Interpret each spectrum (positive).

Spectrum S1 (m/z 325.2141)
131.1068 ... 100 <C7H15O2+>, 213.0888 ... 82 <C7H18O5P+>, 82.9895 ... 11 <H4O3P+>, 123.0206 ... 8 <C3H8O3P+>, 111.1169 ... 5 <C8H15+>, 81.0700 ... 4, 95.0857 ... 4
What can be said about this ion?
Tentative composition C15H34O5P+. Estimated probability 0.78. RT 608 s.

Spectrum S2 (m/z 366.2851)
199.1694 ... 100 <C12H23O2+>, 227.1642 ... 25, 267.1591 ... 12, 330.2133 ... 9, 349.2737 ... 8, 95.0857 ... 7 <C7H11+>, 109.1012 ... 6 <C8H13+>, 91.0544 ... 6 <C7H7+>, 121.1012 ... 6 <C9H13+>, 93.0700 ... 5 <C7H9+>, 213.1486 ... 5, 209.1169 ... 5, 119.0856 ... 5 <C9H11+>, 99.0442 ... 5 <C5H7O2+>, 107.0856 ... 5 <C8H11+>, 331.2273 ... 5, 159.1173 ... 4 <C12H15+>, 123.0806 ... 4 <C8H11O+>
What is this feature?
Tentative composition C18H40NO6+. Estimated probability 0.67. RT 609 s.
Structure candidates for C18H36O6 [M+NH4]+, most likely first: 2-[2-[2-(2-hydroxyethoxy)ethoxy]ethoxy]ethyl decanoate, CCCCCCCCCC(=O)OCCOCCOCCOCCO (13%); O=C(CCCCCCCCCCCO)OCCOCCOCCO (in silico) (5%); none of these (82%)

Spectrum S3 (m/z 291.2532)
89.0598 ... 100, 151.0966 ... 37 <C6H15O4+>, 85.1013 ... 24 <C6H13+>, 133.0862 ... 17, 273.2215 ... 16, 203.0890 ... 12, 175.0580 ... 11, 189.0730 ... 11, 95.0855 ... 10 <C7H11+>, 217.1048 ... 10, 109.1010 ... 9 <C8H13+>, 231.1199 ... 7, 273.1860 ... 7, 145.1014 ... 7, 133.1013 ... 6 <C10H13+>, 107.0857 ... 6 <C8H11+>, 121.1012 ... 6 <C9H13+>, 161.0423 ... 6
Identity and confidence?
Tentative composition C16H35O4+. A better scan would help confirm this. Estimated probability 0.71. RT 632 s.

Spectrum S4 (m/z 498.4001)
89.0599 ... 100 <C4H9O2+>, 133.0861 ... 51 <C6H13O3+>, 85.1014 ... 48 <C6H13+>, 177.1125 ... 20 <C8H17O4+>, 283.1757 ... 17 <C12H27O7+>, 481.3742 ... 10 <C25H53O8+ (NH3 lost)>, 87.0443 ... 6 <C4H7O2+>, 117.0912 ... 5 <C6H13O2+>, 243.2320 ... 5 <C15H31O2+>, 131.0707 ... 5 <C6H11O3+>, 327.2014 ... 5 <C14H31O8+>, 99.1170 ... 4 <C7H15+>, 103.0755 ... 4 <C5H11O2+>, 199.1327 ... 4 <C11H19O3+>, 83.0857 ... 3, 229.2173 ... 3, 239.1496 ... 3
Best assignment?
Tentatively CCCCCCCCCCCOCCOCCOCCOCCOCCOCCOCCO or a related isomer (C25H52O8, [M+NH4]+). Class: Organooxygen compounds. Estimated probability 0.53. RT 641 s.
Structure candidates for C25H52O8 [M+NH4]+, most likely first: CCCCCCCCCCCOCCOCCOCCOCCOCCOCCOCCO (53%); none of these (47%)

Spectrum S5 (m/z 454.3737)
89.0598 ... 100 <C4H9O2+>, 133.0860 ... 91 <C6H13O3+>, 85.1014 ... 81 <C6H13+>, 239.1492 ... 34 <C10H23O6+>, 437.3476 ... 20 <C23H49O7+ (NH3 lost)>, 177.1123 ... 15 <C8H17O4+>, 243.2321 ... 9 <C15H31O2+>, 221.1384 ... 8 <C10H21O5+>, 103.0754 ... 7 <C5H11O2+>, 99.1170 ... 7 <C7H15+>, 199.2057 ... 5 <C13H27O+>, 141.1638 ... 5 <C10H21+>, 87.0442 ... 4 <C4H7O2+>, 229.2165 ... 4 <C14H29O2+>, 297.1912 ... 4 <C13H29O7+>, 283.1756 ... 4 <C12H27O7+>, 83.0857 ... 4, 131.1067 ... 3
What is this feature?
Ion C23H52NO7+, likely [M+NH4]+ of C23H48O7; structure open. Estimated probability 0.98. RT 642 s.
Structure candidates for C23H48O7 [M+NH4]+, most likely first: CCCCCCCCCCCOCCOCCOCCOCCOCCOCCO (10%); CCCCCCCCCCOCC(C)OCCOCCOCCOCCOCCO (in silico) (10%); none of these (80%)

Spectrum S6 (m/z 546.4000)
89.0599 ... 100, 133.0860 ... 68, 121.0649 ... 40 <C8H9O+>, 291.2321 ... 35 <C19H31O2+>, 165.0912 ... 29 <C10H13O2+>, 247.2059 ... 27 <C17H27O+>, 403.2331 ... 22 <C20H35O8+>, 529.3740 ... 20 <C29H53O8+ (NH3 lost)>, 85.1014 ... 19 <C6H13+>, 177.1124 ... 17, 209.1174 ... 12 <C12H17O3+>, 147.0806 ... 12 <C10H11O+>, 87.0443 ... 11 <C4H7O2+>, 335.2584 ... 8, 93.0700 ... 5 <C7H9+>, 315.1808 ... 4 <C16H27O6+>, 163.1118 ... 4 <C11H15O+>, 265.1518 ... 4
Which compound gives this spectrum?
Tentatively CCCCCCCCCc1ccc(OCCOCCOCCOCCOCCOCCOCCO)cc1 or a related isomer (C29H52O8, [M+NH4]+). Estimated probability 0.52. RT 643 s.
Structure candidates for C29H52O8 [M+NH4]+, most likely first: CCCCCCCCCc1ccc(OCCOCCOCCOCCOCCOCCOCCO)cc1 (22%); CCCCCCC(C)(C)c1ccc(OCCOCCOCCOCCOCCOCCOCCO)cc1 (18%); none of these (60%)

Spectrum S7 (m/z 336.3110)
151.0967 ... 100 <C6H15O4+>, 89.0599 ... 61, 133.0860 ... 12, 85.1014 ... 5 <C6H13+>, 107.0704 ... 4
What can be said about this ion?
[M+NH4]+ of C18H38O4; probably Triethylene Glycol Monododecyl Ether, CCCCCCCCCCCCOCCOCCOCCO or a near isomer. Estimated probability 0.72. RT 644 s.
Structure candidates for C18H38O4 [M+NH4]+, most likely first: Triethylene Glycol Monododecyl Ether, CCCCCCCCCCCCOCCOCCOCCO (72%); 2-[2-[2-(10-methylundecoxy)ethoxy]ethoxy]ethanol, CC(C)CCCCCCCCCOCCOCCOCCO (6%); 2-[2-[2-(3-methylundecoxy)ethoxy]ethoxy]ethanol, CCCCCCCCC(C)CCOCCOCCOCCO (5%); 2-[2-[2-(9-methylundecoxy)ethoxy]ethoxy]ethanol, CCC(C)CCCCCCCCOCCOCCOCCO (4%); 2-[2-[2-(5-methylundecoxy)ethoxy]ethoxy]ethanol, CCCCCCC(C)CCCCOCCOCCOCCO (3%); none of these (10%)

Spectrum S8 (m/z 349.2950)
89.0599 ... 100, 85.1014 ... 80 <C6H13+>, 133.0861 ... 18, 83.0858 ... 11 <C6H11+>, 87.0441 ... 9 <C4H7O2+>, 103.0756 ... 8 <C5H11O2+>, 99.1169 ... 7 <C7H15+>, 97.1013 ... 6 <C7H13+>, 131.1068 ... 6 <C7H15O2+>, 87.0806 ... 5 <C5H11O+>, 107.0857 ... 5 <C8H11+>, 81.0701 ... 5 <C6H9+>, 95.0857 ... 4 <C7H11+>, 151.0966 ... 4 <C6H15O4+>, 107.0703 ... 4, 141.1639 ... 4, 109.1014 ... 4, 185.1896 ... 4
Which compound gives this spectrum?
Ion C19H41O5+, likely [M+H]+ of C19H40O5; structure open. Estimated probability 0.98. RT 646 s.
Structure candidates for C19H40O5 [M+H]+, most likely first: CCCCCCCCCCOCCOCCOCCOCC(C)O (in silico) (8%); CCCCCCCCCCOCC(C)OCCOCCOCCO (in silico) (3%); CCCCCCCCCCOCCOCCOCCOCCCO (in silico) (3%); none of these (86%)

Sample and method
Source given for the study: environmental samples
Mass spectrometer: Q Exactive
Setting: coral reef
Material: reef water dissolved organic matter
Project: Moorea2021 Diel PearlJam Recharge
